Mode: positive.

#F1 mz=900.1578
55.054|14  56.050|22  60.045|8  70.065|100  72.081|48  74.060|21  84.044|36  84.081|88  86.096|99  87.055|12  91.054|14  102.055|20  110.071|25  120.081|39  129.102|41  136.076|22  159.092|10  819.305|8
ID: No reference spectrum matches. No formula scored well. Small ions: 129.102 C6H13N2O+, 86.096 C5H12N+, 84.081 C5H10N+, 72.081 C4H10N+, 70.065 C4H8N+. RT 312 s.

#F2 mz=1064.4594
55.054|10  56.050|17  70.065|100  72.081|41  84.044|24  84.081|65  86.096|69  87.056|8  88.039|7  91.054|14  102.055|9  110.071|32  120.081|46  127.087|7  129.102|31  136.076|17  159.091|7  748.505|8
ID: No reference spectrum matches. No formula scored well. Small ions: 120.081 C8H10N+, 86.096 C5H12N+, 84.081 C5H10N+, 72.081 C4H10N+, 70.065 C4H8N+. RT 312 s.

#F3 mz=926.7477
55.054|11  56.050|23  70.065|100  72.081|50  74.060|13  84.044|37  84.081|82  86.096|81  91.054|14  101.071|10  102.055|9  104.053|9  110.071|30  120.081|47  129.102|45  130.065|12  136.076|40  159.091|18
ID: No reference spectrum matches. No formula scored well. Small ions: 120.081 C8H10N+, 86.096 C5H12N+, 84.081 C5H10N+, 72.081 C4H10N+, 70.065 C4H8N+. RT 312 s.

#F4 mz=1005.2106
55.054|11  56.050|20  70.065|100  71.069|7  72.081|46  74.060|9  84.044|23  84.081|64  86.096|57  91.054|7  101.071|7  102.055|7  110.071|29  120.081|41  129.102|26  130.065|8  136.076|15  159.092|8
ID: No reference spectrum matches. No formula scored well. Small ions: 120.081 C8H10N+, 86.096 C5H12N+, 84.081 C5H10N+, 72.081 C4H10N+, 70.065 C4H8N+. RT 313 s.

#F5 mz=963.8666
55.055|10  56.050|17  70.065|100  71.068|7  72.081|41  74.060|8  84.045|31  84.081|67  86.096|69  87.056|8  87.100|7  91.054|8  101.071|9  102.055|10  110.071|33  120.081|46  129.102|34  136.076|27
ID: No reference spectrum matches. No formula scored well. Small ions: 120.081 C8H10N+, 86.096 C5H12N+, 84.081 C5H10N+, 72.081 C4H10N+, 70.065 C4H8N+. RT 313 s.

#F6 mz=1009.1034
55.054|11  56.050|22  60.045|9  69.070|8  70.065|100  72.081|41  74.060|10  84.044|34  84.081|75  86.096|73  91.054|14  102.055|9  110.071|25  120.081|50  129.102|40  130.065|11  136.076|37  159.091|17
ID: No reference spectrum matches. No formula scored well. Small ions: 120.081 C8H10N+, 86.096 C5H12N+, 84.081 C5H10N+, 72.081 C4H10N+, 70.065 C4H8N+. RT 313 s.

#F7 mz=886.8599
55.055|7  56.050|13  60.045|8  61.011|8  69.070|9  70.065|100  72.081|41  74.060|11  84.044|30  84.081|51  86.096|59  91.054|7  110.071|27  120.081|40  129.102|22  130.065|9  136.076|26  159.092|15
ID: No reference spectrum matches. No formula scored well. Small ions: 120.081 C8H10N+, 86.096 C5H12N+, 84.081 C5H10N+, 72.081 C4H10N+, 70.065 C4H8N+. RT 313 s.

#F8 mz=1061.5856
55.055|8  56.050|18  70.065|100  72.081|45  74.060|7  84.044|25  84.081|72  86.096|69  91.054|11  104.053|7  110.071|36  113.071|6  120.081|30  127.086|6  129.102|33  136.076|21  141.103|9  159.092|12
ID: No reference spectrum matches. No formula scored well. Small ions: 129.102 C6H13N2O+, 86.096 C5H12N+, 84.081 C5H10N+, 72.081 C4H10N+, 70.065 C4H8N+. RT 313 s.

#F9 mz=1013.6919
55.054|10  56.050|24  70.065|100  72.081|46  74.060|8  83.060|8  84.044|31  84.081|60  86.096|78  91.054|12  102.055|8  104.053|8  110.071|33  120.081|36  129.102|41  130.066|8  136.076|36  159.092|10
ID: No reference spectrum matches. No formula scored well. Small ions: 129.102 C6H13N2O+, 86.096 C5H12N+, 84.081 C5H10N+, 72.081 C4H10N+, 70.065 C4H8N+. RT 314 s.

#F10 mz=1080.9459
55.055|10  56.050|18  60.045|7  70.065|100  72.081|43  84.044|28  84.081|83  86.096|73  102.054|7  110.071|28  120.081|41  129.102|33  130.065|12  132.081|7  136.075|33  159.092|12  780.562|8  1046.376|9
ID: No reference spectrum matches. No formula scored well. Small ions: 120.081 C8H10N+, 86.096 C5H12N+, 84.081 C5H10N+, 72.081 C4H10N+, 70.065 C4H8N+. RT 315 s.

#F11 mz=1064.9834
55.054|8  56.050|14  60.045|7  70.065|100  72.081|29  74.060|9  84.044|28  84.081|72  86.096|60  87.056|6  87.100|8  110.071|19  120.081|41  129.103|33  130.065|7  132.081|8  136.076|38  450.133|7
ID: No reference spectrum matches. No formula scored well. Small ions: 136.076 C8H10NO+, 120.081 C8H10N+, 86.096 C5H12N+, 84.081 C5H10N+, 70.065 C4H8N+. RT 315 s.

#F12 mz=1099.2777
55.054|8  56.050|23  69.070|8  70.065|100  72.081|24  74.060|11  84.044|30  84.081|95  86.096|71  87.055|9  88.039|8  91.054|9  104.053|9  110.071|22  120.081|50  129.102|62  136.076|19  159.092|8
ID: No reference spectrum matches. No formula scored well. Small ions: 129.102 C6H13N2O+, 120.081 C8H10N+, 86.096 C5H12N+, 84.081 C5H10N+, 70.065 C4H8N+. RT 315 s.

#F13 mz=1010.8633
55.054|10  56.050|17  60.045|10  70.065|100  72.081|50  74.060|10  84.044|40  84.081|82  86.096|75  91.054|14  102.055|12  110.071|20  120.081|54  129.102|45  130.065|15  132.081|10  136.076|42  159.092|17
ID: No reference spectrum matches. No formula scored well. Small ions: 120.081 C8H10N+, 86.096 C5H12N+, 84.081 C5H10N+, 72.081 C4H10N+, 70.065 C4H8N+. RT 316 s.

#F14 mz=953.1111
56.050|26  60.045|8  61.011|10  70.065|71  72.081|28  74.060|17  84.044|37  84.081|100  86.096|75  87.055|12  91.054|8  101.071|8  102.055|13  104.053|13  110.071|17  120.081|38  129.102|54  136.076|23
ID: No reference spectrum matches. No formula scored well. Small ions: 129.102 C6H13N2O+, 120.081 C8H10N+, 86.096 C5H12N+, 84.081 C5H10N+, 70.065 C4H8N+. RT 316 s.

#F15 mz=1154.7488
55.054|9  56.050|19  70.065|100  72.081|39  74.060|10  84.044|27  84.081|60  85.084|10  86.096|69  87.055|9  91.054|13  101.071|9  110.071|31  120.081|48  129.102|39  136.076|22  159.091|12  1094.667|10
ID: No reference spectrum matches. No formula scored well. Small ions: 129.102 C6H13N2O+, 120.081 C8H10N+, 86.096 C5H12N+, 84.081 C5H10N+, 70.065 C4H8N+. RT 316 s.

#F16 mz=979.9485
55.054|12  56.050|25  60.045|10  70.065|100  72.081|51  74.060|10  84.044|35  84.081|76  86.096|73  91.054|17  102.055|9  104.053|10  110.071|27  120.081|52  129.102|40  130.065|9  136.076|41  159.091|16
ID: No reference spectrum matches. No formula scored well. Small ions: 120.081 C8H10N+, 86.096 C5H12N+, 84.081 C5H10N+, 72.081 C4H10N+, 70.065 C4H8N+. RT 317 s.

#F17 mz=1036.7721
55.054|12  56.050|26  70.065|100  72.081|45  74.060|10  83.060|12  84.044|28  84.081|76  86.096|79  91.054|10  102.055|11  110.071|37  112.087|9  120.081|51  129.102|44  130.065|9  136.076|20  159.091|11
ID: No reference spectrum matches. No formula scored well. Small ions: 120.081 C8H10N+, 86.096 C5H12N+, 84.081 C5H10N+, 72.081 C4H10N+, 70.065 C4H8N+. RT 317 s.

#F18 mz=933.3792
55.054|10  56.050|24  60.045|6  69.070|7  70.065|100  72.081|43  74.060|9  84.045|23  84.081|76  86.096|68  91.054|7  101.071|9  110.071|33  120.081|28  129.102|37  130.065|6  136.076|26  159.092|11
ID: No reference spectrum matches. No formula scored well. Small ions: 129.102 C6H13N2O+, 86.096 C5H12N+, 84.081 C5H10N+, 72.081 C4H10N+, 70.065 C4H8N+. RT 317 s.

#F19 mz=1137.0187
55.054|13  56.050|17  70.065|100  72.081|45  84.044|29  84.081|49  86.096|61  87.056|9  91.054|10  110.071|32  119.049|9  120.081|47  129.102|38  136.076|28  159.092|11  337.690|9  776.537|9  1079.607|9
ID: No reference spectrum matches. No formula scored well. Small ions: 120.081 C8H10N+, 86.096 C5H12N+, 84.081 C5H10N+, 72.081 C4H10N+, 70.065 C4H8N+. RT 317 s.

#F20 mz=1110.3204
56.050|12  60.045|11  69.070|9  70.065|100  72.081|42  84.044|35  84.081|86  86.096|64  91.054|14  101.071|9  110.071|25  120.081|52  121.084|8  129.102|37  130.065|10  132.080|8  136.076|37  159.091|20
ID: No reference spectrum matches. No formula scored well. Small ions: 120.081 C8H10N+, 86.096 C5H12N+, 84.081 C5H10N+, 72.081 C4H10N+, 70.065 C4H8N+. RT 318 s.

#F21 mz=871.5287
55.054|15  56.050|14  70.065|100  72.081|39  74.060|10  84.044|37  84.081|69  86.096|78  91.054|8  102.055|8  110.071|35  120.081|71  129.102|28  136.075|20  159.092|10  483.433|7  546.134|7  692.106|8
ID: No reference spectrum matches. No formula scored well. Small ions: 120.081 C8H10N+, 86.096 C5H12N+, 84.081 C5H10N+, 72.081 C4H10N+, 70.065 C4H8N+. RT 318 s.

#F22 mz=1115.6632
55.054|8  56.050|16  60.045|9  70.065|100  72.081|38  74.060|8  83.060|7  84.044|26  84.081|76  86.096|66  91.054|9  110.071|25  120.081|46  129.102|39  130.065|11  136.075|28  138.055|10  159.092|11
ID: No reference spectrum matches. No formula scored well. Small ions: 129.102 C6H13N2O+, 120.081 C8H10N+, 86.096 C5H12N+, 84.081 C5H10N+, 70.065 C4H8N+. RT 318 s.

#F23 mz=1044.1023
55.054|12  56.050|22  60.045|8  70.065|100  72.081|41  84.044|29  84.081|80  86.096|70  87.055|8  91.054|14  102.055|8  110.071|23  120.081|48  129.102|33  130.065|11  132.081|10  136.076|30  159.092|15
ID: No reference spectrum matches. No formula scored well. Small ions: 120.081 C8H10N+, 86.096 C5H12N+, 84.081 C5H10N+, 72.081 C4H10N+, 70.065 C4H8N+. RT 318 s.

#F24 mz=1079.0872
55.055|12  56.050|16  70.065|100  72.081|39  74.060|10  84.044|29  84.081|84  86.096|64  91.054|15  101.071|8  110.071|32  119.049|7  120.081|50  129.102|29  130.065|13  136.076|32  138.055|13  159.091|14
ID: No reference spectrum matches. No formula scored well. Small ions: 120.081 C8H10N+, 86.096 C5H12N+, 84.081 C5H10N+, 72.081 C4H10N+, 70.065 C4H8N+. RT 319 s.

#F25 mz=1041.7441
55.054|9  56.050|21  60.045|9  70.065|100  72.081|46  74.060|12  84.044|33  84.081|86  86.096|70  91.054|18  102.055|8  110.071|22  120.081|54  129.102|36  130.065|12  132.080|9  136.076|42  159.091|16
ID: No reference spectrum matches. No formula scored well. Small ions: 120.081 C8H10N+, 86.096 C5H12N+, 84.081 C5H10N+, 72.081 C4H10N+, 70.065 C4H8N+. RT 319 s.

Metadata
Source: Mus musculus
MS platform: Q Exactive
This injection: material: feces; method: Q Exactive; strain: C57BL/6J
Data set: Hyperglycemic Gut Antibiotic Resilience
Keywords: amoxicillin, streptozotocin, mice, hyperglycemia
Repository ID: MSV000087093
